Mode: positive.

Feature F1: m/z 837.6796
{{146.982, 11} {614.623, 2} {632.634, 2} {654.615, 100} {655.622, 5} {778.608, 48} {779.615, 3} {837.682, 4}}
Likely the lipid SM 42:1;O2 (C47H95N2O6P, [M+Na]+). RT 24.0 min.
Peak formulas, by exact mass: m/z 146.982 C2H5NaO4P+; m/z 778.608 C44H86NNaO6P+ (loss of C3H9N); m/z 837.682 C47H95N2NaO6P+ (precursor)

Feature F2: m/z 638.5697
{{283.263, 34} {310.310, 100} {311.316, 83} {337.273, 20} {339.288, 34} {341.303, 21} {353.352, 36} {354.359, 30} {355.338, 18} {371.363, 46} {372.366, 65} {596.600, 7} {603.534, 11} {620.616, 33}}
Tentative composition C39H76NO5+. RT 23.4 min.

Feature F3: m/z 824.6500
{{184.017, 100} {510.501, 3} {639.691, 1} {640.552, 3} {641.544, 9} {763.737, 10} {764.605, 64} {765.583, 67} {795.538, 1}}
Tentative composition C48H91NO7P+. This scan alone may not settle the call. RT 22.6 min.

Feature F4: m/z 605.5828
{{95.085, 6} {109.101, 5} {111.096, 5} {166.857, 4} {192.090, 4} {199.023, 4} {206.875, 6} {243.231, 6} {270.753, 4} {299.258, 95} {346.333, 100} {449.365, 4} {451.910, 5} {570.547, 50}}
Losses from the precursor: H2O + NH3 to 570.547. Low-mass fragments fit 109.101 C8H13+. RT 22.6 min.

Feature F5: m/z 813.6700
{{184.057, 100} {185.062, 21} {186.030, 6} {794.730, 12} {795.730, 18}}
Tentative composition C47H92N2O6P+. The selected precursor is its M+2 isotope peak. RT 22.2 min.

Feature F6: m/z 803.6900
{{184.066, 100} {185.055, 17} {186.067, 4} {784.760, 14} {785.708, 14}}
Tentative composition C46H94N2O6P+. The selected precursor is its M+2 isotope peak. RT 23.8 min.

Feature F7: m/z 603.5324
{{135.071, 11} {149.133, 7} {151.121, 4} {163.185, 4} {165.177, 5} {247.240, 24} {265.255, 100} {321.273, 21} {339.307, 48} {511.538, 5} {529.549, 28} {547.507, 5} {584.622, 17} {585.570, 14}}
Tentative composition C39H71O4+. RT 23.3 min.

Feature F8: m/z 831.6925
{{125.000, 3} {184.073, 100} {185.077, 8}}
C47H96N2O7P+; most likely C47H95N2O7P as [M+H]+. No structure assigned. RT 22.5 min.
Peak formulas, by exact mass: m/z 184.073 C5H15NO4P+

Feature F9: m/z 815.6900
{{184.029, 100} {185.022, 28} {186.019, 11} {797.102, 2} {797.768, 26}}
Tentative composition C47H94N2O6P+. The selected precursor is its M+2 isotope peak. RT 23.4 min.

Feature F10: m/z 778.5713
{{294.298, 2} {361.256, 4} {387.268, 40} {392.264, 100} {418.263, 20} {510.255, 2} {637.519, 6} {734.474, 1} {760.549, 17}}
Ion formula C45H81NO7P+; adduct and structure open. This scan alone may not settle the call. RT 21.8 min.

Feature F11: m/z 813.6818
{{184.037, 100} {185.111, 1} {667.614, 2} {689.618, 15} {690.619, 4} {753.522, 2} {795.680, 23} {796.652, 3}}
C47H94N2O6P+; most likely C47H93N2O6P as [M+H]+. No structure assigned. RT 22.9 min.
Peak formulas, by exact mass: m/z 184.037 C4H11NO5P+

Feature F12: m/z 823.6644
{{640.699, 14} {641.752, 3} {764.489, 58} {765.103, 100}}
Ion formula C46H93N2NaO6P+; adduct and structure open. This scan alone may not settle the call. Some main peaks are unassigned, so the spectrum may be mixed. RT 23.6 min.

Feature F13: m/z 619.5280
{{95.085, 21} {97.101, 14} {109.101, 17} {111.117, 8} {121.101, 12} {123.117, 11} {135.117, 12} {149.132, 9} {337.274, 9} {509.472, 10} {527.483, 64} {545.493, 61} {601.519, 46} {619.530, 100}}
C39H71O5+; most likely C39H70O5 as [M+H]+. No structure assigned. RT 22.4 min.
Peak formulas, by exact mass: m/z 95.085 C7H11+; m/z 97.101 C7H13+; m/z 109.101 C8H13+; m/z 111.117 C8H15+; m/z 121.101 C9H13+; m/z 123.117 C9H15+; m/z 135.117 C10H15+; m/z 149.132 C11H17+; m/z 337.274 C21H37O3+; m/z 509.472 C36H61O+; m/z 527.483 C36H63O2+ (loss of C3H8O3); m/z 545.493 C36H65O3+ (loss of C3H6O2); m/z 601.519 C39H69O4+ (loss of H2O); m/z 619.530 C39H71O5+ (precursor)

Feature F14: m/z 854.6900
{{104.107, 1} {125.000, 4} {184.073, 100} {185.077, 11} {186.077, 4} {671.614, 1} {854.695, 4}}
Tentatively the lipid PC O-42:4 (C50H94NO7P, [M+H]+). The selected precursor is its M+2 isotope peak. RT 23.9 min.

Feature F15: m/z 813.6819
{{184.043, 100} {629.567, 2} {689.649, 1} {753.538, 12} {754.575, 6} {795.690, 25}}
Tentative composition C47H94N2O6P+. RT 23.0 min.

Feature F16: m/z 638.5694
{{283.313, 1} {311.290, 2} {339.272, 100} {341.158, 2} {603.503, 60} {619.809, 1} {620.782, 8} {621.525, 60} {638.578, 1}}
Tentative composition C39H76NO5+. This scan alone may not settle the call. Some main peaks are unassigned, so the spectrum may be mixed. RT 23.3 min.

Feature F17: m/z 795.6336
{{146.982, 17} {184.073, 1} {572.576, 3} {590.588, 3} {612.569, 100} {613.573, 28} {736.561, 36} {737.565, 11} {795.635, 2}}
C44H89N2NaO6P+; most likely C44H89N2O6P as [M+Na]+. No structure assigned. RT 22.6 min.
Peak formulas, by exact mass: m/z 146.982 C2H5NaO4P+; m/z 736.561 C41H80NNaO6P+ (loss of C3H9N); m/z 795.635 C44H89N2NaO6P+ (precursor)

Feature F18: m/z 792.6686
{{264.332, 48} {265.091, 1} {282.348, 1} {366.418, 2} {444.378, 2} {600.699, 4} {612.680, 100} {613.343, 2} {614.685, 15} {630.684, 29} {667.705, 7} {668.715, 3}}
Ion formula C48H90NO7+; adduct and structure open. This scan alone may not settle the call. RT 23.4 min.

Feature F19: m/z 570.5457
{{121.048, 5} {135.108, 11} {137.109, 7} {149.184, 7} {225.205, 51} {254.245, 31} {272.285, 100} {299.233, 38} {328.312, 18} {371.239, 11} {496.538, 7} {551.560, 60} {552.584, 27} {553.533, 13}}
Tentative composition C35H72NO4+. This scan alone may not settle the call. Some main peaks are unassigned, so the spectrum may be mixed. RT 22.7 min.

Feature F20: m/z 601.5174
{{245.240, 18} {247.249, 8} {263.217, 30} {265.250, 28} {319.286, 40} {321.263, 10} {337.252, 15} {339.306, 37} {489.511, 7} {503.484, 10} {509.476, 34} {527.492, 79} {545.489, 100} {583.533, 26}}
Tentative composition C39H69O4+. RT 22.4 min.

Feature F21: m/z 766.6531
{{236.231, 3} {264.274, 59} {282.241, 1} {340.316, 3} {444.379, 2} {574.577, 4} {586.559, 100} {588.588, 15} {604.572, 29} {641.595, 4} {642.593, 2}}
Tentative composition C46H88NO7+. This scan alone may not settle the call. RT 23.5 min.

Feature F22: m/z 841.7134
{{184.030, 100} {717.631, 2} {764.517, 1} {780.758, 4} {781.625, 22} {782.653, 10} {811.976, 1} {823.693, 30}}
Tentative composition C49H98N2O6P+. RT 24.1 min.

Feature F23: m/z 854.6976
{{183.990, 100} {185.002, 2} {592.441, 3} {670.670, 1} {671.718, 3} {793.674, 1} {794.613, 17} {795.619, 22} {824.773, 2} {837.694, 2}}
Tentative composition C50H97NO7P+. This scan alone may not settle the call. RT 24.0 min.

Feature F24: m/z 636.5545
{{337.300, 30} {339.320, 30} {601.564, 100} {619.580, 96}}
Reads as inorganic or metal-containing ion. RT 22.4 min.

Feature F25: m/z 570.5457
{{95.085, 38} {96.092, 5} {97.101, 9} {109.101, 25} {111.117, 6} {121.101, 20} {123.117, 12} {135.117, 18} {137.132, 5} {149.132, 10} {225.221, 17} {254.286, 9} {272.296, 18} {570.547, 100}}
Tentative composition C35H72NO4+. This scan alone may not settle the call. RT 22.7 min.
Peak formulas, by exact mass: m/z 95.085 C7H11+; m/z 97.101 C7H13+; m/z 109.101 C8H13+; m/z 111.117 C8H15+; m/z 121.101 C9H13+; m/z 123.117 C9H15+; m/z 135.117 C10H15+; m/z 137.132 C10H17+; m/z 149.132 C11H17+; m/z 225.221 C15H29O+; m/z 570.547 C35H72NO4+ (precursor)

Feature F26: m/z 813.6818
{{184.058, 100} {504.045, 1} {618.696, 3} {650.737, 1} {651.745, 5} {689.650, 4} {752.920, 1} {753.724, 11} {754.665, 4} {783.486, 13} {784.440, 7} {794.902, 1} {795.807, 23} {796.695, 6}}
Tentative composition C47H94N2O6P+. This scan alone may not settle the call. Some main peaks are unassigned, so the spectrum may be mixed. RT 23.8 min.

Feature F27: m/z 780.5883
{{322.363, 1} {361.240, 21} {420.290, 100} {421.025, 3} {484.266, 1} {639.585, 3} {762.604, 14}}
Tentative composition C45H83NO7P+. Class: Glycerophospholipids. This scan alone may not settle the call. RT 23.0 min.
Peak formulas, by exact mass: m/z 361.240 C25H31NO+•; m/z 420.290 C28H38NO2+

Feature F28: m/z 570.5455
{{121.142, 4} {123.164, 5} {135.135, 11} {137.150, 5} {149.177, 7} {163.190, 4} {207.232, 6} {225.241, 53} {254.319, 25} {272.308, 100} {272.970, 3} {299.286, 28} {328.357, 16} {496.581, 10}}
Tentative composition C35H72NO4+. This scan alone may not settle the call. RT 22.6 min.

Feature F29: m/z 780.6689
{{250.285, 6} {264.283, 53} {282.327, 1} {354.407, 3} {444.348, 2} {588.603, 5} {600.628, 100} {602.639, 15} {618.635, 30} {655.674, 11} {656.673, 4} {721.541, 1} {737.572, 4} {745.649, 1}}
Ion formula C47H90NO7+; adduct and structure open. This scan alone may not settle the call. RT 23.9 min.

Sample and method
Source: Homo sapiens
Mass spectrometer: LTQ Velos ETD
Method: LC-MS/MS lipidomics positive mode
Clinical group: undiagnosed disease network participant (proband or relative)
Material: blood plasma
Dataset: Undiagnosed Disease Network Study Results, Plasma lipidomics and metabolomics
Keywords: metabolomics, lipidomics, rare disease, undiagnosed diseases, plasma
